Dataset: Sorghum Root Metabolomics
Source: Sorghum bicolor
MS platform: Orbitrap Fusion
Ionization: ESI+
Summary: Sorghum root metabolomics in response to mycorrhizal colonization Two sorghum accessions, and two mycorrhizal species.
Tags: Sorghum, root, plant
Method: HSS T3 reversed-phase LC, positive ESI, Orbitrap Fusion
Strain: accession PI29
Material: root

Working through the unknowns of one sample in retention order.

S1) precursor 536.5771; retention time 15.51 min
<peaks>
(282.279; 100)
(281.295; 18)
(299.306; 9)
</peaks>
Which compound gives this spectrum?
Formula candidates: C36H74NO+, score 0.53. The first would be C36H73NO as [M+H]+.

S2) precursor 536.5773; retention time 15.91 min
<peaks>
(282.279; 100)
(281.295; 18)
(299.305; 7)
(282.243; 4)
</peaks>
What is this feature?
Formula candidates: C36H74NO+, score 0.63. The first would be C36H73NO as [M+H]+.

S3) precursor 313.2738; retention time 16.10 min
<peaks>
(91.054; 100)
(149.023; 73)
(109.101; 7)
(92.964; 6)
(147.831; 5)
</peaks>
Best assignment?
Likely formula C19H36O3 ([M+H]+, ion C19H37O3+). Confidence 0.71.
Peak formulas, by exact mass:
91.054 C7H7+
109.101 C8H13+

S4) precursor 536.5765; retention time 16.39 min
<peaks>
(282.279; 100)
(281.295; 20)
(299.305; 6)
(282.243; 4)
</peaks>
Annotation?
Best ion formula, uncertain: C36H74NO+. Confidence 0.86.
Structure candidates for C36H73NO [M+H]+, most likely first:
N-octadecyloctadecanamide, CCCCCCCCCCCCCCCCCCNC(=O)CCCCCCCCCCCCCCCCC 0.14
none of these 0.86
Peak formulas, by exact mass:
282.279 C18H36NO+

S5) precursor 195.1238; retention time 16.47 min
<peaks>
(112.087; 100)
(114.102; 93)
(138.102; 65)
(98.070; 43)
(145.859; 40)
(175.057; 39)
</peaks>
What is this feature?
Best ion formula, uncertain: C9H15N4O+. This ion alone may not settle the call. Confidence 0.63.
Peak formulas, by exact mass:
98.070 C4H8N3+ (C5H7NO lost)
112.087 C5H10N3+ (C4H5NO lost)
114.102 C5H12N3+ (C4H3NO lost)
138.102 C7H12N3+ (C2H3NO lost)
